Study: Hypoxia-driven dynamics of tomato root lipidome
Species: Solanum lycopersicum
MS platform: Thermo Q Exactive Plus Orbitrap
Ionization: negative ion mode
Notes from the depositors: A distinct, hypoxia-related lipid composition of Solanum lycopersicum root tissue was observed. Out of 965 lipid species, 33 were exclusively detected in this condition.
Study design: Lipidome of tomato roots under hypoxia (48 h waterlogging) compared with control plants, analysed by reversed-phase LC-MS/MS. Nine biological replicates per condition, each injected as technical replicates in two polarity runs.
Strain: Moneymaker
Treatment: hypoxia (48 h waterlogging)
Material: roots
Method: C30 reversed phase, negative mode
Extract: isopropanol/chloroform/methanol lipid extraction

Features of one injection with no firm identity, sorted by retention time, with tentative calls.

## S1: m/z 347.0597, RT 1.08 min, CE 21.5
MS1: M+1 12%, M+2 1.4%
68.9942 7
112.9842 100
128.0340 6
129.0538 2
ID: Tentative composition C11H14F3O9-. Another ion of the same compound would help confirm this.

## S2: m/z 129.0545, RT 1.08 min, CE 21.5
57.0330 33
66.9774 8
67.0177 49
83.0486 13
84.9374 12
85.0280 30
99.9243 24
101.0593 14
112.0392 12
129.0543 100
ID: No formula scored well. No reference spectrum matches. The spectrum may be mixed.

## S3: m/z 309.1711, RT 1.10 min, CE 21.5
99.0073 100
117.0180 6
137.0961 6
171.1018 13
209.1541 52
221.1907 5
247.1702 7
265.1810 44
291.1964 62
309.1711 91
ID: The ion is C17H25O5-. The spectrum may be mixed.

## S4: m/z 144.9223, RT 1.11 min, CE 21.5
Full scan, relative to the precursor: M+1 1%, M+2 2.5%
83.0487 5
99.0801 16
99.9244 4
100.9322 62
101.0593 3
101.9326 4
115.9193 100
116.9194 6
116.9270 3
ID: Likely inorganic or metal-containing ion.

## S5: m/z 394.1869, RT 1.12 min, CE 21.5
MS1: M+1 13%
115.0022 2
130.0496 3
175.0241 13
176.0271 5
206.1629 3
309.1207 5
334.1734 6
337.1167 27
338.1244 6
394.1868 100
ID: Tentative composition C20H28NO7-. This scan alone may not settle the call.
Peak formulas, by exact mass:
  m/z 175.0241 C6H7O6-
  m/z 337.1167 C16H19NO7-•
  m/z 338.1244 C16H20NO7- (loss of C4H8)
  m/z 394.1868 C20H28NO7- (precursor)

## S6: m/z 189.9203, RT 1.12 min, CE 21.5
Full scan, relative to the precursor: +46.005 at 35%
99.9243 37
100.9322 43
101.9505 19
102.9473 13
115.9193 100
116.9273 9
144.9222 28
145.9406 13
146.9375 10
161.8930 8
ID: Likely inorganic or metal-containing ion.

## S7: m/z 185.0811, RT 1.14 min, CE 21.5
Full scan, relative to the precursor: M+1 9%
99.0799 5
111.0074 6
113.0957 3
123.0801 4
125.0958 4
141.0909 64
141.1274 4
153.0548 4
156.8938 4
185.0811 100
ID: Ion C9H13O4-, likely [M-H]- of C9H14O4; structure open.

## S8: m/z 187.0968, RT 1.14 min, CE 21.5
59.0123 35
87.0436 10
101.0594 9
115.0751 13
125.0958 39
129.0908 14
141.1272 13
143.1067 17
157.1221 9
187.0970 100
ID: Tentative composition C9H15O4-. The spectrum may be mixed.

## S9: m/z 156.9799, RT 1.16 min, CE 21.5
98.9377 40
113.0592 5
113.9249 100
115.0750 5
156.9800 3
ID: Likely inorganic or metal-containing ion.

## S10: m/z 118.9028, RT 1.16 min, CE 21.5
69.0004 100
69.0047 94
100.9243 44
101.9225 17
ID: Likely inorganic or metal-containing ion. This scan alone may not settle the call.

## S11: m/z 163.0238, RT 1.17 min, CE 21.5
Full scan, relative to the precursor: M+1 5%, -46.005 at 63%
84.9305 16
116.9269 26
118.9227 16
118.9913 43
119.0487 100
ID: Likely inorganic or metal-containing ion. This scan alone may not settle the call.

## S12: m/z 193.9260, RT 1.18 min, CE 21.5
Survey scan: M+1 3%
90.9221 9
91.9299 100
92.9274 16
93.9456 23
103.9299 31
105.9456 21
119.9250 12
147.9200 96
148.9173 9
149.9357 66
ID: Likely inorganic or metal-containing ion.

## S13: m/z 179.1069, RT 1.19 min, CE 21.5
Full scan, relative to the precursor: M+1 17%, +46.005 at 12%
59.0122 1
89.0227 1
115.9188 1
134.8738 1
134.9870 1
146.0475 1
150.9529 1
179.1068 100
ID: Likely inorganic or metal-containing ion. This scan alone may not settle the call.

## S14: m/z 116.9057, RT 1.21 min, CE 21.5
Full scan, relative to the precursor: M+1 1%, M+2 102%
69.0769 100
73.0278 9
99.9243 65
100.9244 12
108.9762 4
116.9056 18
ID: Likely inorganic or metal-containing ion. This scan alone may not settle the call.

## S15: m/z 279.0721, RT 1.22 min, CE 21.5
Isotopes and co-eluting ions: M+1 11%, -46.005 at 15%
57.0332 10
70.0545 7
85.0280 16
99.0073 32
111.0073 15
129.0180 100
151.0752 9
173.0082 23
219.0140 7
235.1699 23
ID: The ion is C10H15O9-.
